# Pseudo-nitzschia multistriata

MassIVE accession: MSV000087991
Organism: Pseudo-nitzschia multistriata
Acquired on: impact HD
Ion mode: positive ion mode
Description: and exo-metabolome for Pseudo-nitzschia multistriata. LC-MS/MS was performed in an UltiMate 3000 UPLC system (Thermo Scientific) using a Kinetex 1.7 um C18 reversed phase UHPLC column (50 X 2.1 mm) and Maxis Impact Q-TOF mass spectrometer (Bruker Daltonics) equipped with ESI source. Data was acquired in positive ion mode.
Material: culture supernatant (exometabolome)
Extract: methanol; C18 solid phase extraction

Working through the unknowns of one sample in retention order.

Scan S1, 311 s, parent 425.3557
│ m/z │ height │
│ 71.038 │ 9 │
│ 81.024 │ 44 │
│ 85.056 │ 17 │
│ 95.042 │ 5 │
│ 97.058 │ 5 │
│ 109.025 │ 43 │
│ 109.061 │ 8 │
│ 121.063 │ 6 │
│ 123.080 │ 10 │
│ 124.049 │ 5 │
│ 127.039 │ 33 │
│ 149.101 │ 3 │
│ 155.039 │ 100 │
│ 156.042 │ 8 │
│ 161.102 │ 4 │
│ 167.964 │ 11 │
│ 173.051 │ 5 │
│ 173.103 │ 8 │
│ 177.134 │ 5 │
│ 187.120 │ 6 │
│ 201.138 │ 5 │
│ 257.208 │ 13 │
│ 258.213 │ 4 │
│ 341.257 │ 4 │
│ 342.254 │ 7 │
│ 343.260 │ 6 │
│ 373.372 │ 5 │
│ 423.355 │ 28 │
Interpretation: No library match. No formula scored well. By mass alone: 173.103 C6H13N4O2+, 127.039 C6H7O3+, 123.080 C8H11O+.

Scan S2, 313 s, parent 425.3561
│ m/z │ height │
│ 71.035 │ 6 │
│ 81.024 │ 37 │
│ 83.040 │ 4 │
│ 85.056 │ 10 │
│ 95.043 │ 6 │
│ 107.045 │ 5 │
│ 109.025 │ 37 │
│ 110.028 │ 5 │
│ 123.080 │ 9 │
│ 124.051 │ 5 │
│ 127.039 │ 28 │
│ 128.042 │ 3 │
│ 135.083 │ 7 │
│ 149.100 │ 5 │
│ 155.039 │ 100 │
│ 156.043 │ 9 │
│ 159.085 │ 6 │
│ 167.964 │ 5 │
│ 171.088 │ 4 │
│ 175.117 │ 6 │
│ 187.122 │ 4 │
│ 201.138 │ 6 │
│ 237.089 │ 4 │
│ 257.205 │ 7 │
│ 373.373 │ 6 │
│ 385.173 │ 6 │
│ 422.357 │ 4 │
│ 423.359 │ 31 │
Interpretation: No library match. No formula scored well. By mass alone: 127.039 C6H7O3+, 123.080 C8H11O+.

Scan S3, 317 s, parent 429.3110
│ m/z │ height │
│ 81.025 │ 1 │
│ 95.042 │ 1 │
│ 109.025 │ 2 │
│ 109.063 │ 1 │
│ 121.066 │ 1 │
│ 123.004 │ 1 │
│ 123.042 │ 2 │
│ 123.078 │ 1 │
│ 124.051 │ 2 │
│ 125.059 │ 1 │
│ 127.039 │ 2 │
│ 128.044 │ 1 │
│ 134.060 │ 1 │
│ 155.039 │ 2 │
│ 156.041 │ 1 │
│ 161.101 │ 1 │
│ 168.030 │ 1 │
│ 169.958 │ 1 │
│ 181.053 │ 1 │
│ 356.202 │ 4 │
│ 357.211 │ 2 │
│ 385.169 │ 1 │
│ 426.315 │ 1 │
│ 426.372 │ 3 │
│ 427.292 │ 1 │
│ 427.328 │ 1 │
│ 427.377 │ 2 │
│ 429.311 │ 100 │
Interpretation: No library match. No formula scored well. By mass alone: 127.039 C6H7O3+, 124.051 C5H6N3O+.

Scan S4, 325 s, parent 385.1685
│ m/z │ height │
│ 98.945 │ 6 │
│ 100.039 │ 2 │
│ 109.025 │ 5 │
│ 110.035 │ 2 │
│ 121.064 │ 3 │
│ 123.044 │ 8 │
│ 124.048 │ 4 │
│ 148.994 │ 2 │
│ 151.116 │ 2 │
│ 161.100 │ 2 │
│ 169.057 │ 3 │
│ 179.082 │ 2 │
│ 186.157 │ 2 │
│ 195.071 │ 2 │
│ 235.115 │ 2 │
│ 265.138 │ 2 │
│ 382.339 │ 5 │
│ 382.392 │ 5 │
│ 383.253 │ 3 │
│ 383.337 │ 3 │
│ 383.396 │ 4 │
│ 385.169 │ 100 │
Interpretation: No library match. No formula scored well. By mass alone: 123.044 C7H7O2+, 110.035 C4H4N3O+, 100.039 C4H6NO2+.

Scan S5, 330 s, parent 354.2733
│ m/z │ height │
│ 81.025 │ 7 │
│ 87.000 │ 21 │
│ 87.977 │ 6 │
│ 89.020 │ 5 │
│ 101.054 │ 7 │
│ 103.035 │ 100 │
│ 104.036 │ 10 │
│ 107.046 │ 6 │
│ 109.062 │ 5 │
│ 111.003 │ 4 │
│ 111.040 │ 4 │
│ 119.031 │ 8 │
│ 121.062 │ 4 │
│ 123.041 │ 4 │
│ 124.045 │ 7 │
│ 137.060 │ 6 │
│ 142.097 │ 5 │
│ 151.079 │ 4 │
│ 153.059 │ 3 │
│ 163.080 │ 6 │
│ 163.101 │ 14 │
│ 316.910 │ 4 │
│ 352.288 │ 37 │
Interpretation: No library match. No formula scored well. By mass alone: 142.097 C6H12N3O+, 137.060 C8H9O2+.

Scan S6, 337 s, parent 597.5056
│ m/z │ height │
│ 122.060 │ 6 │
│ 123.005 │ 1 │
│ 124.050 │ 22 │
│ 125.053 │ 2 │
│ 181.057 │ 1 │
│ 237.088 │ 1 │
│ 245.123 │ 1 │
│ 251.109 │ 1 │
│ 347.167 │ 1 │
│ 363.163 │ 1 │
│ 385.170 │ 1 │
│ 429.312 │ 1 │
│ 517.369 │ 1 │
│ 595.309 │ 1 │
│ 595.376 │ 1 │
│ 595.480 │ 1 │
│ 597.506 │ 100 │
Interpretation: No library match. No formula scored well. By mass alone: 124.050 C5H6N3O+, 122.060 C7H8NO+.

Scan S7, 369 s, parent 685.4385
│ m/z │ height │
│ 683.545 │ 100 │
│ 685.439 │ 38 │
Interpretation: Ion formula probably C42H63NaO4P+. Another ion of the same compound would help confirm this. Much of the strong signal is not assigned to this ion.

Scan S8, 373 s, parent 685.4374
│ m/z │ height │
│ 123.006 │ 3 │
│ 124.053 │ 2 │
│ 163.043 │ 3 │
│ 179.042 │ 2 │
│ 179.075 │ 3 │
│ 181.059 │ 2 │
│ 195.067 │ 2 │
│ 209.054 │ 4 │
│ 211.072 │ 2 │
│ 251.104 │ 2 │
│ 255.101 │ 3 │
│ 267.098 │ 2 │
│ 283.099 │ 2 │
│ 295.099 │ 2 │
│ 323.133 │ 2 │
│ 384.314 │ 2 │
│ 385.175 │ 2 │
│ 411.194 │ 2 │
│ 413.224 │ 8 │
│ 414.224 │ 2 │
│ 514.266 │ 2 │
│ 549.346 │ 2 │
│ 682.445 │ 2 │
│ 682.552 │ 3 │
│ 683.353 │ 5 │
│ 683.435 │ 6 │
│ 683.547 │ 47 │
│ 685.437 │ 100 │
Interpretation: The ion is C42H63NaO4P+. Another ion of the same compound would help confirm this.

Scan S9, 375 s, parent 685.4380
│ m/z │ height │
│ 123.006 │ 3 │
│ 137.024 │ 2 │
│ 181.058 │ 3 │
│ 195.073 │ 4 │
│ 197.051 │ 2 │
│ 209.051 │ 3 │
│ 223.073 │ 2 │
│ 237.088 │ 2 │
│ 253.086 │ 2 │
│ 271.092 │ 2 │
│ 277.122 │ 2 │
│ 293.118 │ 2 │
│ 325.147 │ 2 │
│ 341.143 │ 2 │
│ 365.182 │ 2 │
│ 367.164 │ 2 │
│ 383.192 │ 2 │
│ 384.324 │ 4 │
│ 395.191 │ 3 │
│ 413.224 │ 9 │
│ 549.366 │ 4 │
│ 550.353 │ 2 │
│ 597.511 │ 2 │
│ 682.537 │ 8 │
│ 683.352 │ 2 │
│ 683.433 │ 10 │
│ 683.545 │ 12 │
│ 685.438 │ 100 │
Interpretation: Ion formula probably C42H63NaO4P+. Another ion of the same compound would help confirm this.

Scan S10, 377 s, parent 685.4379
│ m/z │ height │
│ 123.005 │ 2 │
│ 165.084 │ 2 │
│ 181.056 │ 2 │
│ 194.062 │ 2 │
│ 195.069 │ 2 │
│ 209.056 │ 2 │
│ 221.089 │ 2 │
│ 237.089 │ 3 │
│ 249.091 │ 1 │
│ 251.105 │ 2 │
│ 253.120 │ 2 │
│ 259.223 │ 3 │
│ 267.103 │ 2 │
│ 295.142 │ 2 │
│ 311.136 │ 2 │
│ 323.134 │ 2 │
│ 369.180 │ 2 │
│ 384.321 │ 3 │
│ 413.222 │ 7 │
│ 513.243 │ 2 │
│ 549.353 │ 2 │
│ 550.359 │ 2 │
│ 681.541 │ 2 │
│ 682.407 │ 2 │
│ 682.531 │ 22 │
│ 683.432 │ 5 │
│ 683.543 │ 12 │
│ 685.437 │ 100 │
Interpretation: Ion formula probably C42H63NaO4P+. Another ion of the same compound would help confirm this.

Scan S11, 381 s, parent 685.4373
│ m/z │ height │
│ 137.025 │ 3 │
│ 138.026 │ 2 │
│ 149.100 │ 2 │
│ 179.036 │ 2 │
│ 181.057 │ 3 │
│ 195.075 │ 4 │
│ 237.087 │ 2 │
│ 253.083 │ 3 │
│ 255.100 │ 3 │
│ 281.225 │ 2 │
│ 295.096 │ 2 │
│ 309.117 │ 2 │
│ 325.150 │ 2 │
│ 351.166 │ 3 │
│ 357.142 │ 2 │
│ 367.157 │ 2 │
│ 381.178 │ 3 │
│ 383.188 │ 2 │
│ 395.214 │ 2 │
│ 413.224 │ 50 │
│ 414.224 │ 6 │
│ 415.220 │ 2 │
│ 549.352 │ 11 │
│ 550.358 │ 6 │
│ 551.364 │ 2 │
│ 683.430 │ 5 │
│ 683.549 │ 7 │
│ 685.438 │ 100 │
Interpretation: [M+Na]+ of C42H63O4P, probably Tris(2,4-di-tert-butylphenyl)phosphate, CC(C)(C)c1ccc(OP(=O)(Oc2ccc(C(C)(C)C)cc2C(C)(C)C)Oc2ccc(C(C)(C)C)cc2C(C)(C)C)c(C(C)(C)C)c1. Class: Organic phosphoric acids and derivatives. Another ion of the same compound would help confirm this.
Peak formulas, by exact mass: 413.224: C25H34O3P+ | 685.438: C42H63NaO4P+ (precursor)

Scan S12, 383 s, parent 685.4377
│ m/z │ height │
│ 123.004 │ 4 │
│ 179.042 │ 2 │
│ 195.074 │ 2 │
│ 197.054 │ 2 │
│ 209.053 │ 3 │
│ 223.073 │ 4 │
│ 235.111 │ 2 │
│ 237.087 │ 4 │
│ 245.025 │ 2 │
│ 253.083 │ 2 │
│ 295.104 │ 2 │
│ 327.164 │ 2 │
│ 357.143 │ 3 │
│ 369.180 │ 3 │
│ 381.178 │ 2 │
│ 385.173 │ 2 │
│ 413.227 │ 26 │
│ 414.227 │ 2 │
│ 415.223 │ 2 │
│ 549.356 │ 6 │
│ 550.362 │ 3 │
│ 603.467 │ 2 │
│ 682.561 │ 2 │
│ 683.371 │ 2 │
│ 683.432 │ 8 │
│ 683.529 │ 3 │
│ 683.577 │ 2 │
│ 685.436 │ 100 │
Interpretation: The ion is C42H63NaO4P+. Another ion of the same compound would help confirm this.

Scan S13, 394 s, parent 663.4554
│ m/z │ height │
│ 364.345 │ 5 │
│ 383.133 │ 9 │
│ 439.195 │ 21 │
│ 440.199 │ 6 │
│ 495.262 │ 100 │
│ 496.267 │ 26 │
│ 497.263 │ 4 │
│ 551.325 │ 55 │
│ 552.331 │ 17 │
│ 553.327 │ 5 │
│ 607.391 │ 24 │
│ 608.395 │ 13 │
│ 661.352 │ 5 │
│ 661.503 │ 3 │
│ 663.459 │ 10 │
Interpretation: The ion is C42H64O4P+. A better scan would help confirm this.

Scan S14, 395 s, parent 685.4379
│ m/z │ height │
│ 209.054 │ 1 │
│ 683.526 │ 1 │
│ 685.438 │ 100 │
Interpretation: Ion formula probably C42H63NaO4P+. Another ion of the same compound would help confirm this.

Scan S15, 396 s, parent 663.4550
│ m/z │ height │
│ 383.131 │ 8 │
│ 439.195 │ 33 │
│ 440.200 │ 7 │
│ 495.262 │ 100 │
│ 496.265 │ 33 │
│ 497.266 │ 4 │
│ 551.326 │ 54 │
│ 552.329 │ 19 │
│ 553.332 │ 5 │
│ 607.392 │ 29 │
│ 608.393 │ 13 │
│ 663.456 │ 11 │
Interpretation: The ion is C42H64O4P+. A better scan would help confirm this.

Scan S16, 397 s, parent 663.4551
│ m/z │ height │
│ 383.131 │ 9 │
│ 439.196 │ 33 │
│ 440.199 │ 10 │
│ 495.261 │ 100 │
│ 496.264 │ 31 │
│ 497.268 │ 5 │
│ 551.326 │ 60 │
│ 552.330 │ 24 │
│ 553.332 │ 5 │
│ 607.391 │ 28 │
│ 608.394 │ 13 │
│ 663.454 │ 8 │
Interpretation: The ion is C42H64O4P+. A better scan would help confirm this.

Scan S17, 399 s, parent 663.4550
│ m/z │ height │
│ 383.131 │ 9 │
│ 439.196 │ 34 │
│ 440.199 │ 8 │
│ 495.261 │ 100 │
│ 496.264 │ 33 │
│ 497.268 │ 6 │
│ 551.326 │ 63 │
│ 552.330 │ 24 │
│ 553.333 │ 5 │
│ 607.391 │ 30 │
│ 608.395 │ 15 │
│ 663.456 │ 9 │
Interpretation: The ion is C42H64O4P+. A better scan would help confirm this.

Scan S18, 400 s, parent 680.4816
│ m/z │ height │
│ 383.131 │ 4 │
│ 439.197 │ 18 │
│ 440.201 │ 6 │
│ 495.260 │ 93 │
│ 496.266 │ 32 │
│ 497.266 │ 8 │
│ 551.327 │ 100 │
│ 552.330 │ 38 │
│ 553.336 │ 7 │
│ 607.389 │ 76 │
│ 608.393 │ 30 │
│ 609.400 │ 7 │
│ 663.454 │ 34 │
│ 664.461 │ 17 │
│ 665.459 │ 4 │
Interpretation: [M+NH4]+ of C42H63O4P, probably Tris(2,4-di-tert-butylphenyl)phosphate, CC(C)(C)c1ccc(OP(=O)(Oc2ccc(C(C)(C)C)cc2C(C)(C)C)Oc2ccc(C(C)(C)C)cc2C(C)(C)C)c(C(C)(C)C)c1. Class: Organic phosphoric acids and derivatives.
Candidates for C42H63O4P [M+NH4]+, with the chance of each: Tris(2,4-di-tert-butylphenyl)phosphate, CC(C)(C)c1ccc(OP(=O)(Oc2ccc(C(C)(C)C)cc2C(C)(C)C)Oc2ccc(C(C)(C)C)cc2C(C)(C)C)c(C(C)(C)C)c1: 80% | none of these: 20%
Peak formulas, by exact mass: 551.327: C34H48O4P+ | 607.389: C38H56O4P+ loss of C4H11N | 663.454: C42H64O4P+ loss of NH3 | 664.461: C42H65O4P+•

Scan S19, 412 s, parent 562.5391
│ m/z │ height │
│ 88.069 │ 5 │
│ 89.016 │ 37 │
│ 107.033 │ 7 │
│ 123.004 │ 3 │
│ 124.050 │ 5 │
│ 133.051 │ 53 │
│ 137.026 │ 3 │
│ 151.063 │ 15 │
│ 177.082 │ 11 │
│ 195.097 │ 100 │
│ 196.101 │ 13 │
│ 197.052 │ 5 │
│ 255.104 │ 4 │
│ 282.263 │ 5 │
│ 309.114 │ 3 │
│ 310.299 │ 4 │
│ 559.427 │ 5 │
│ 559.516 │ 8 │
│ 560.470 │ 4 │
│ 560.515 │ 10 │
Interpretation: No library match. No formula scored well. By mass alone: 133.051 C6H5N4+, 124.050 C5H6N3O+.
